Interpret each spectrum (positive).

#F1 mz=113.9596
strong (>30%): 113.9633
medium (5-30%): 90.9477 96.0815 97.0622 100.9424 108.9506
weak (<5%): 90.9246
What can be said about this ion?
Reads as inorganic or metal-containing ion. Estimated probability 0.80. Retention time: 1.4 min.

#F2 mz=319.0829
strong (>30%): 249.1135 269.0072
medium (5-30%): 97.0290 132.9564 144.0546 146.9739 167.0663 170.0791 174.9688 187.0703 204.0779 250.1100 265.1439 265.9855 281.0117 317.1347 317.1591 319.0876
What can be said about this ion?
Fragments with one fitting formula: 97.0290 C5H5O2+. Retention time: 2.5 min.

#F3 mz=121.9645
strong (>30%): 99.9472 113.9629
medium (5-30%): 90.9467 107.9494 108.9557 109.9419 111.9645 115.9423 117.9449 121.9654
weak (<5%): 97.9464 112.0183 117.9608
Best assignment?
Reads as inorganic or metal-containing ion. Estimated probability 0.80. Retention time: 4.4 min.

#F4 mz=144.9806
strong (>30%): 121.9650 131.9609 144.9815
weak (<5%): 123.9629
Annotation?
Reads as inorganic or metal-containing ion. Estimated probability 0.80. Retention time: 4.6 min.

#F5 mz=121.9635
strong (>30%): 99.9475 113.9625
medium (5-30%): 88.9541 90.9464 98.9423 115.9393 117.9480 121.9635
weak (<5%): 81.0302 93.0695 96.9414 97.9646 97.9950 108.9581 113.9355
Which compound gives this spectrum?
Reads as inorganic or metal-containing ion. Estimated probability 0.80. Retention time: 4.8 min.

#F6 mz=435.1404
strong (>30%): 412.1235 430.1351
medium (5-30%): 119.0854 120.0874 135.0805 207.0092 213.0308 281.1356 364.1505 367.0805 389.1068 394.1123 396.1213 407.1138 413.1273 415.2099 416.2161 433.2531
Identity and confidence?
Fragments with one fitting formula: 135.0805 C9H11O+, 119.0854 C9H11+. Retention time: 5.0 min.

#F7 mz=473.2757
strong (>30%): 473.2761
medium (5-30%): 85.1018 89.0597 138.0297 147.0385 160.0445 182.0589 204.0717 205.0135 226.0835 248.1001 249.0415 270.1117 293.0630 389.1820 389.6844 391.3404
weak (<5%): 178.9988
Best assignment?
Fragments with one fitting formula: 138.0297 C5H4N3O2+, 89.0597 C4H9O2+, 85.1018 C6H13+. Retention time: 6.3 min.

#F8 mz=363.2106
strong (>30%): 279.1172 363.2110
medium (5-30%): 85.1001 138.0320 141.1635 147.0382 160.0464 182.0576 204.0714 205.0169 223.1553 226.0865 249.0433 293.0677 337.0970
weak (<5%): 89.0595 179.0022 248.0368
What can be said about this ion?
Fragments with one fitting formula: 141.1635 C10H21+, 89.0595 C4H9O2+. Retention time: 6.4 min.

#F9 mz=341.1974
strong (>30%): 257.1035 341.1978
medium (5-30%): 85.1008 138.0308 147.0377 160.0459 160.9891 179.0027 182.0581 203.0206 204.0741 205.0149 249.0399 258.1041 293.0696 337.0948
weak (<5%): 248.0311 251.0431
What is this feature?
Fragments with one fitting formula: 85.1008 C6H13+. Retention time: 6.4 min.

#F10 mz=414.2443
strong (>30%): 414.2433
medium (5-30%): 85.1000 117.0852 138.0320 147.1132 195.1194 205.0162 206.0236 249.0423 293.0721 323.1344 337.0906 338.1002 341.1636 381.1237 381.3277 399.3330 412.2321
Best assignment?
Unknown. Retention time: 6.6 min.

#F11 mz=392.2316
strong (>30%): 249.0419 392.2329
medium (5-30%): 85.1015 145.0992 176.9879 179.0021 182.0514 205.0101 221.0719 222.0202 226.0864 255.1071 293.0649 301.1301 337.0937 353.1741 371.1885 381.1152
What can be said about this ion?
Fragments with one fitting formula: 85.1015 C6H13+. Retention time: 6.6 min.

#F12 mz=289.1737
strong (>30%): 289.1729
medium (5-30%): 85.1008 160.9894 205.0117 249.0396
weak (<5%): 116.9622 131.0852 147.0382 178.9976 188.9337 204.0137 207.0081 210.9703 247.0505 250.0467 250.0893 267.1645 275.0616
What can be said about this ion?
Fragments with one fitting formula: 131.0852 C10H11+, 85.1008 C6H13+. Retention time: 7.1 min.

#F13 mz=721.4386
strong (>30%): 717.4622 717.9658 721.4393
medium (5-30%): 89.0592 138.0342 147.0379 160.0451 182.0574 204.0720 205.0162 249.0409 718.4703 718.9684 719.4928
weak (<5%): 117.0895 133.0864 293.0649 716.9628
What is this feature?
Fragments with one fitting formula: 133.0864 C6H13O3+, 89.0592 C4H9O2+. Retention time: 7.4 min.

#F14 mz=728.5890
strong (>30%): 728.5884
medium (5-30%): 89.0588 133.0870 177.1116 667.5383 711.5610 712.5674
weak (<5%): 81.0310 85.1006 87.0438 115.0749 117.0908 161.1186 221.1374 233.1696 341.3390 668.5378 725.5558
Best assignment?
[M+NH4]+ of C38H78O11; a weak lead is CCCCCCCCCCCCCCCCCCOCCOCCOCCOCCOCCOCCOCCOCCOCCOCCO or something close to it. Retention time: 8.3 min.

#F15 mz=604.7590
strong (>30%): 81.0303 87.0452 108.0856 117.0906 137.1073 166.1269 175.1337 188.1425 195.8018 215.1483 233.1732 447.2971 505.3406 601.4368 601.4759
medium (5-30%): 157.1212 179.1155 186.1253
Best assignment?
Fragments with one fitting formula: 137.1073 C8H13N2+, 117.0906 C6H13O2+. Retention time: 8.7 min.

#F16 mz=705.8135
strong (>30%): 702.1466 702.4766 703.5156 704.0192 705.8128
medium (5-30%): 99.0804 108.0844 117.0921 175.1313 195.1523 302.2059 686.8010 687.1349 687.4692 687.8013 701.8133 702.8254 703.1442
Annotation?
Mass differences fit H2O to 687.8013. Fragments with one fitting formula: 99.0804 C6H11O+. Retention time: 9.9 min.

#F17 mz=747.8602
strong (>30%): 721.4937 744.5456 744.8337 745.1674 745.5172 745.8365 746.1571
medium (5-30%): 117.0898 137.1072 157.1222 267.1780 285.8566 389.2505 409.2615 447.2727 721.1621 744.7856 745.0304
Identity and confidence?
Fragments with one fitting formula: 157.1222 C9H17O2+, 137.1072 C8H13N2+. Retention time: 9.9 min.
